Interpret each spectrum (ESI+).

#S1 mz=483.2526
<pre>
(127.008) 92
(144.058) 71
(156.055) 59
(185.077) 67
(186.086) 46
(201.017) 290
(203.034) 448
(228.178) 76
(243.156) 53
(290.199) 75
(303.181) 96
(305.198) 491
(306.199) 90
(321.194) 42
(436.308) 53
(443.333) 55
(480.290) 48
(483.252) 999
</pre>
Low-mass fragments fit 156.055 C9H6N3+. Formula: undetermined. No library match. Eluted at 212 s.

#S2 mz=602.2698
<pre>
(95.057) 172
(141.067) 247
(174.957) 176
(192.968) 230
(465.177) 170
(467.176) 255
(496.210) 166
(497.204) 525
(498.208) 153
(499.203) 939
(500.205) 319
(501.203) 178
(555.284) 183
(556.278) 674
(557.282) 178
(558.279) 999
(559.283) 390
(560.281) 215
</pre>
Neutral losses: CO2 to 558.279. Formula: undetermined. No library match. Eluted at 216 s.

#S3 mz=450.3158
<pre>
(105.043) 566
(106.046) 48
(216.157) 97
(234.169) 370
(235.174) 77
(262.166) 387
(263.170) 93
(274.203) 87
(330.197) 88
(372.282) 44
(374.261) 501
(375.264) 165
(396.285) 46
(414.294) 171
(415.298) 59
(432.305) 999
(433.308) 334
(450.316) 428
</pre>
Neutral losses: H2O to 432.305, 2 H2O to 414.294. Formula: undetermined. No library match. Eluted at 223 s.

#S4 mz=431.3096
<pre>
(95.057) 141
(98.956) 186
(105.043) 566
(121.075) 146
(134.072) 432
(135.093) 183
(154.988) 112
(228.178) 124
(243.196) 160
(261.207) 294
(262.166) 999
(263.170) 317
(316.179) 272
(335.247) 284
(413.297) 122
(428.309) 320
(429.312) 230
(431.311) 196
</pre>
Neutral losses: H2O to 413.297. Low-mass fragments fit 121.075 C7H9N2+. Formula: undetermined. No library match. Eluted at 256 s.

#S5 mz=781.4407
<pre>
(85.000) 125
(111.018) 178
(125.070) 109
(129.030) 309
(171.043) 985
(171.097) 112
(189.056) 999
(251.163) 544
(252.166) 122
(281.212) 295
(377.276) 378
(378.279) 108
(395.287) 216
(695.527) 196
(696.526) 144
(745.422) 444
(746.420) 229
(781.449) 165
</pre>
Low-mass fragments fit 111.018 C4H3N2O2+. Formula: undetermined. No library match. Eluted at 261 s.

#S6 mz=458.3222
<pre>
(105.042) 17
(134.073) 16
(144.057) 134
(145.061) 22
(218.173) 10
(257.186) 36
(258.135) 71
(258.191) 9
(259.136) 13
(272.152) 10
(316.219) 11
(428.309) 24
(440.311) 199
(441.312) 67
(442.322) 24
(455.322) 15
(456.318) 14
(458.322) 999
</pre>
Neutral losses: H2O to 440.311, CH2O to 428.309. Formula: undetermined. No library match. Eluted at 262 s.

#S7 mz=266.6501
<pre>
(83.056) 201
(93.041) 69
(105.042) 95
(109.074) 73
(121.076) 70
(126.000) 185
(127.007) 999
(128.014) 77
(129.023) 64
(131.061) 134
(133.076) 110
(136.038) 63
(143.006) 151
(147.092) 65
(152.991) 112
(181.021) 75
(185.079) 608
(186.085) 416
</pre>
Formula: undetermined. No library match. Eluted at 278 s.

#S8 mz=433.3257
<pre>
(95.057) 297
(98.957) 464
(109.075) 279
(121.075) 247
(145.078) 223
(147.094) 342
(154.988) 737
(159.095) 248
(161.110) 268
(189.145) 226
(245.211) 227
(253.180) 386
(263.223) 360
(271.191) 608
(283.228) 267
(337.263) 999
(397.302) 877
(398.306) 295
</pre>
Neutral losses: 2 H2O to 397.302. Formula: undetermined. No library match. Eluted at 334 s.

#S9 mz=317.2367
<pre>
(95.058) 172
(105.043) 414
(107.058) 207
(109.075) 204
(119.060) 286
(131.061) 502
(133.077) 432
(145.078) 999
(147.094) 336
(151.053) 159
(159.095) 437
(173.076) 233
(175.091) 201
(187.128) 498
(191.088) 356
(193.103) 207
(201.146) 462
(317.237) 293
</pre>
Formula: undetermined. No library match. Eluted at 366 s.

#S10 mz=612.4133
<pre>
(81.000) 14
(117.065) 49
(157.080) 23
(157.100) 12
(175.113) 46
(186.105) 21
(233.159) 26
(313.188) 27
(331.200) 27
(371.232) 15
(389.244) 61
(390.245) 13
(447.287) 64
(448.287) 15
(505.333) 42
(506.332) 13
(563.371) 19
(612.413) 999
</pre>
Low-mass fragments fit 117.065 C4H9N2O2+. Formula: undetermined. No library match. Eluted at 371 s.

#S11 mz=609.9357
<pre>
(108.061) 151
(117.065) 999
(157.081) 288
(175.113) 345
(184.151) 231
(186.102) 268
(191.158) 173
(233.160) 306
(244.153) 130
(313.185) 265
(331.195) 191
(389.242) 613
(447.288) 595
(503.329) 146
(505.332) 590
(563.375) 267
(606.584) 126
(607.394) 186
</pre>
Low-mass fragments fit 117.065 C4H9N2O2+. Formula: undetermined. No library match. Eluted at 373 s.

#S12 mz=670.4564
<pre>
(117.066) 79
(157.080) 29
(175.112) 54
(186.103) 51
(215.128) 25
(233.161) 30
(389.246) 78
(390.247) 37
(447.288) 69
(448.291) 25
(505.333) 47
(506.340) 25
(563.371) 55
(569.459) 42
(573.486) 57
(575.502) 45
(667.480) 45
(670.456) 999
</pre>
Low-mass fragments fit 117.066 C4H9N2O2+. Formula: undetermined. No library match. Eluted at 389 s.

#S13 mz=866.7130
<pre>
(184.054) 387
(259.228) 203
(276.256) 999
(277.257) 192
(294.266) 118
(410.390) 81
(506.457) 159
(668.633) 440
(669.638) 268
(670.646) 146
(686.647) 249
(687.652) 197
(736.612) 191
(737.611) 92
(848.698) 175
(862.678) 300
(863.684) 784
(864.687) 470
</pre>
Neutral losses: H2O to 848.698, C6H12O6 to 686.647. Formula: undetermined. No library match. Eluted at 436 s.

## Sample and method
Source: Boletus fibrillosus
Acquired on: impact HD
Sample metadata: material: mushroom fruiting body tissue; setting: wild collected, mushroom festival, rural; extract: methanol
Title: Mount Pisgah Mushrooms 2019 Samples
